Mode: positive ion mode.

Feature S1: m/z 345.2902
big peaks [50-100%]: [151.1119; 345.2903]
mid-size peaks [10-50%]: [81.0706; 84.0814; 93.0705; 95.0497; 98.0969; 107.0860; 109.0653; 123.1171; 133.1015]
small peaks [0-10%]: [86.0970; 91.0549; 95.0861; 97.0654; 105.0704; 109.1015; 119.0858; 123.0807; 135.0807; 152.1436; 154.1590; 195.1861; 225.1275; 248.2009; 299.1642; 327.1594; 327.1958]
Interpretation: Candidate ion formulas, none certain: C22H37N2O+ 0.72. If right, neutral C22H36N2O, [M+H]+. Assuming C22H37N2O+: peaks explained: 248.2009 C16H26NO+, 195.1861 C12H23N2+, 154.1590 C10H20N+, 152.1436 C10H18N+, 151.1119 C10H15O+, 135.0807 C9H11O+, 123.1171 C9H15+, 123.0807 C8H11O+, 119.0858 C9H11+, 109.1015 C8H13+, 109.0653 C7H9O+, 107.0860 C8H11+, 105.0704 C8H9+, 98.0969 C6H12N+, 97.0654 C6H9O+, 95.0861 C7H11+, 95.0497 C6H7O+, 93.0705 C7H9+, 91.0549 C7H7+, 86.0970 C5H12N+, 84.0814 C5H10N+, 81.0706 C6H9+. It comes off at 8.3 min.

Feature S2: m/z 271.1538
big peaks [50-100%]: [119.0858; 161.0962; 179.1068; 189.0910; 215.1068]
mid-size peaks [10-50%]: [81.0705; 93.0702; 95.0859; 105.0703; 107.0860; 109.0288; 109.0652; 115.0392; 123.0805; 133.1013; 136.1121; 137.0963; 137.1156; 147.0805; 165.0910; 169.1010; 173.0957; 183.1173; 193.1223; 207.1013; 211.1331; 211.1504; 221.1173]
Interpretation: Likely formula C14H22O5 ([M+H]+, ion C14H23O5+). It comes off at 8.4 min.
Peak formulas, by exact mass: 221.1173: C13H17O3+ (loss of CH6O2); 211.1331: C12H19O3+ (loss of C2H4O2); 207.1013: C12H15O3+ (loss of C2H8O2); 193.1223: C12H17O2+ (loss of C2H6O3); 189.0910: C12H13O2+ (loss of C2H10O3); 179.1068: C11H15O2+ (loss of C3H8O3); 173.0957: C12H13O+ (loss of C2H10O4); 169.1010: C13H13+; 165.0910: C10H13O2+; 161.0962: C11H13O+; 147.0805: C10H11O+; 137.0963: C9H13O+; 123.0805: C8H11O+; 119.0858: C9H11+; 115.0392: C5H7O3+; 109.0652: C7H9O+; 109.0288: C6H5O2+; 107.0860: C8H11+; 105.0703: C8H9+; 95.0859: C7H11+; 93.0702: C7H9+; 81.0705: C6H9+

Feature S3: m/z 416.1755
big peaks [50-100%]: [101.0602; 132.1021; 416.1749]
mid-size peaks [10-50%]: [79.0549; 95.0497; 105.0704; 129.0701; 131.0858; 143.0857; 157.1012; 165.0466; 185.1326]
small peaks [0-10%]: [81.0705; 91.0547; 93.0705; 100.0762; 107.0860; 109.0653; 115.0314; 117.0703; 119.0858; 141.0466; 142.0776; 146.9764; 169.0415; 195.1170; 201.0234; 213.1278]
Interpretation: Candidate ion formulas, none certain: C21H32Cl2NO3+ 0.09. Fragments with one fitting formula: 157.1012 C12H13+, 143.0857 C11H11+, 132.1021 C6H14NO2+, 131.0858 C10H11+, 129.0701 C10H9+, 119.0858 C9H11+, 109.0653 C7H9O+, 107.0860 C8H11+, 105.0704 C8H9+, 101.0602 C5H9O2+, 100.0762 C5H10NO+, 95.0497 C6H7O+, 93.0705 C7H9+, 91.0547 C7H7+, 81.0705 C6H9+, 79.0549 C6H7+. It comes off at 8.5 min.

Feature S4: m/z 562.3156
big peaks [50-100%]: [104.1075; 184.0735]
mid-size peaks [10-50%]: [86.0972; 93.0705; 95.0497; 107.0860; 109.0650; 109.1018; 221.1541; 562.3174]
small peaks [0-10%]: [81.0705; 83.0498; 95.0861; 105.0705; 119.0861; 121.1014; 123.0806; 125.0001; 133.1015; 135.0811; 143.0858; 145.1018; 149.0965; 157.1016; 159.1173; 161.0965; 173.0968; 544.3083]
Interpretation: Candidate ion formulas, none certain: C34H44NO6+ 0.74; C27H49NO9P+ 0.18. Assuming C34H44NO6+: assigned ions: 544.3083 C34H42NO5+, 221.1541 C14H21O2+, 173.0968 C12H13O+, 161.0965 C11H13O+, 159.1173 C12H15+, 157.1016 C12H13+, 149.0965 C10H13O+, 143.0858 C11H11+, 135.0811 C9H11O+, 123.0806 C8H11O+, 119.0861 C9H11+, 109.1018 C8H13+, 109.0650 C7H9O+, 107.0860 C8H11+, 105.0705 C8H9+, 104.1075 C5H14NO+, 95.0861 C7H11+, 95.0497 C6H7O+, 93.0705 C7H9+, 86.0972 C5H12N+, 83.0498 C5H7O+, 81.0705 C6H9+. It comes off at 8.7 min.

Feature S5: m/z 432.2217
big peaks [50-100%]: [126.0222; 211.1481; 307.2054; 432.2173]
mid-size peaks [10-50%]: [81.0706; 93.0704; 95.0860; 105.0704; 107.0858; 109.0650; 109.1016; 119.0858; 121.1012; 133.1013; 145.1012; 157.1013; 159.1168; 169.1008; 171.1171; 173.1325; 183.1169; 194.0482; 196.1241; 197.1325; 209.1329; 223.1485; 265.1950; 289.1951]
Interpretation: Fragments with one fitting formula: 173.1325 C13H17+, 171.1171 C13H15+, 159.1168 C12H15+, 157.1013 C12H13+, 119.0858 C9H11+, 109.1016 C8H13+, 109.0650 C7H9O+, 107.0858 C8H11+, 105.0704 C8H9+, 95.0860 C7H11+, 93.0704 C7H9+. It comes off at 9.0 min.

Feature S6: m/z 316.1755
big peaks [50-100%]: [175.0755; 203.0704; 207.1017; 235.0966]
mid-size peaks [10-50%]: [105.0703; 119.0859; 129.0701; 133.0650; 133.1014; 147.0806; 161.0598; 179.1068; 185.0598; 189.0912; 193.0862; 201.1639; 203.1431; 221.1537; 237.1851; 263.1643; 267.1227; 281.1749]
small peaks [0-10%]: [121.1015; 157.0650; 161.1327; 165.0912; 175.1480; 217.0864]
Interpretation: Likely formula C15H22O6 ([M+NH4]+, ion C15H26NO6+). It comes off at 9.0 min.
Peak formulas, by exact mass: 267.1227: C14H19O5+ (loss of CH7NO); 235.0966: C13H15O4+ (loss of C2H11NO2); 221.1537: C14H21O2+ (loss of CH5NO4); 217.0864: C13H13O3+ (loss of C2H13NO3); 207.1017: C12H15O3+; 203.1431: C14H19O+; 203.0704: C12H11O3+; 189.0912: C12H13O2+; 185.0598: C12H9O2+; 179.1068: C11H15O2+; 175.1480: C13H19+; 165.0912: C10H13O2+; 161.1327: C12H17+; 161.0598: C10H9O2+; 157.0650: C11H9O+; 147.0806: C10H11O+; 133.0650: C9H9O+; 129.0701: C10H9+; 119.0859: C9H11+; 105.0703: C8H9+

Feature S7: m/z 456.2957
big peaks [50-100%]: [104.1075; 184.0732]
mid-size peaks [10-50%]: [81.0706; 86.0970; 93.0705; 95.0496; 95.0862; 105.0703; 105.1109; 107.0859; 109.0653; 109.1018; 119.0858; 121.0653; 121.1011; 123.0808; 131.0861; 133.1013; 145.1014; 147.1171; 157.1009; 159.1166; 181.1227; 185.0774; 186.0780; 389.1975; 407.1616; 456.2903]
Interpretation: Fragments with one fitting formula: 147.1171 C11H15+, 131.0861 C10H11+, 123.0808 C8H11O+, 121.0653 C8H9O+, 119.0858 C9H11+, 109.1018 C8H13+, 109.0653 C7H9O+, 107.0859 C8H11+, 105.0703 C8H9+, 104.1075 C5H14NO+, 95.0862 C7H11+, 95.0496 C6H7O+, 93.0705 C7H9+, 86.0970 C5H12N+. Possible markers: 104.1075 (choline). It comes off at 9.3 min.

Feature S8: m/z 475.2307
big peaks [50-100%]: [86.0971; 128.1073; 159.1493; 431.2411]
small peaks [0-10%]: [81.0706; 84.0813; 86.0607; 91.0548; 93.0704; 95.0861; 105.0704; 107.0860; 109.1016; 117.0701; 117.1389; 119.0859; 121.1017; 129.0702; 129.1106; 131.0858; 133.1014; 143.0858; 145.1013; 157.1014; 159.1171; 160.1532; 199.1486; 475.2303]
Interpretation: Neutral losses: CO2 to 431.2411. Fragments with one fitting formula: 159.1493 C8H19N2O+, 157.1014 C12H13+, 143.0858 C11H11+, 128.1073 C7H14NO+, 86.0971 C5H12N+, 86.0607 C4H8NO+. Possible markers: 86.0971 (leucine or isoleucine immonium). It comes off at 9.4 min.

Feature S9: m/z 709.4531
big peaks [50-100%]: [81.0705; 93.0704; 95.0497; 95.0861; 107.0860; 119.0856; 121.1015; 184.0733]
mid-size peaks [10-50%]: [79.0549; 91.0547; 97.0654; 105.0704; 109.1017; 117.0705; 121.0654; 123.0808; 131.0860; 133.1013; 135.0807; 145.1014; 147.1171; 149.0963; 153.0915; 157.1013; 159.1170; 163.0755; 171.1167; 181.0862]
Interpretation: Fragments with one fitting formula: 171.1167 C13H15+, 159.1170 C12H15+, 157.1013 C12H13+, 153.0915 C9H13O2+, 149.0963 C10H13O+, 147.1171 C11H15+, 135.0807 C9H11O+, 131.0860 C10H11+, 123.0808 C8H11O+, 121.0654 C8H9O+, 119.0856 C9H11+, 117.0705 C9H9+, 109.1017 C8H13+, 107.0860 C8H11+, 105.0704 C8H9+, 97.0654 C6H9O+, 95.0861 C7H11+, 95.0497 C6H7O+, 93.0704 C7H9+, 91.0547 C7H7+, 81.0705 C6H9+. Possible markers: 91.0547 (benzyl or tropylium). It comes off at 10.2 min.

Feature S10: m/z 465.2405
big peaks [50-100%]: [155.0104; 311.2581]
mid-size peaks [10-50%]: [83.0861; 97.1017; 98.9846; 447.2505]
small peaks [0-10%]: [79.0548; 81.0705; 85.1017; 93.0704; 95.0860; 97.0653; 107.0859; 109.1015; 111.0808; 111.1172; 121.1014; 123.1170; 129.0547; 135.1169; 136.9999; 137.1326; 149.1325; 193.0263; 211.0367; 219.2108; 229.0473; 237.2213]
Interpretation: Candidate ion formulas, none certain: C25H38O6P+ 0.17. Fragments with one fitting formula: 135.1169 C10H15+, 97.1017 C7H13+, 95.0860 C7H11+, 83.0861 C6H11+, 81.0705 C6H9+. It comes off at 10.4 min.

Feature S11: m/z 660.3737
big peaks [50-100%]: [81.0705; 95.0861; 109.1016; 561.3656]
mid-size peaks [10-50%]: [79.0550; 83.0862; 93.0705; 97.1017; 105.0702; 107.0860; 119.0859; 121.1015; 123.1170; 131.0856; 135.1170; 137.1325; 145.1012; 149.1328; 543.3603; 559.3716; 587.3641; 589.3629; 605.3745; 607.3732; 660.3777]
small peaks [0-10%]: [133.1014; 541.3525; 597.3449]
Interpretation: Fragments with one fitting formula: 149.1328 C11H17+, 137.1325 C10H17+, 135.1170 C10H15+, 131.0856 C10H11+, 123.1170 C9H15+, 119.0859 C9H11+, 109.1016 C8H13+, 107.0860 C8H11+, 105.0702 C8H9+, 97.1017 C7H13+, 95.0861 C7H11+, 93.0705 C7H9+, 83.0862 C6H11+, 81.0705 C6H9+. It comes off at 12.4 min.

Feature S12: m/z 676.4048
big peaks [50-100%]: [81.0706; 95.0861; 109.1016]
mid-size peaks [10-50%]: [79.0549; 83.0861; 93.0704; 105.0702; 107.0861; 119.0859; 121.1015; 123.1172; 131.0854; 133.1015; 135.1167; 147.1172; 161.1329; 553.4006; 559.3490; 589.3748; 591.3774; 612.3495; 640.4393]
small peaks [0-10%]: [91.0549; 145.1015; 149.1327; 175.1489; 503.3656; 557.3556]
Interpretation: Fragments with one fitting formula: 161.1329 C12H17+, 149.1327 C11H17+, 147.1172 C11H15+, 135.1167 C10H15+, 131.0854 C10H11+, 123.1172 C9H15+, 119.0859 C9H11+, 109.1016 C8H13+, 107.0861 C8H11+, 105.0702 C8H9+, 95.0861 C7H11+, 93.0704 C7H9+, 91.0549 C7H7+, 83.0861 C6H11+, 79.0549 C6H7+. It comes off at 12.9 min.

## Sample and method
Source given for the study: environmental samples
Acquired on: Q Exactive
Preparation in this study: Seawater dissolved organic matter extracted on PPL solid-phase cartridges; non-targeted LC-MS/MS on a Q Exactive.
Extract: PPL solid-phase extraction
Material: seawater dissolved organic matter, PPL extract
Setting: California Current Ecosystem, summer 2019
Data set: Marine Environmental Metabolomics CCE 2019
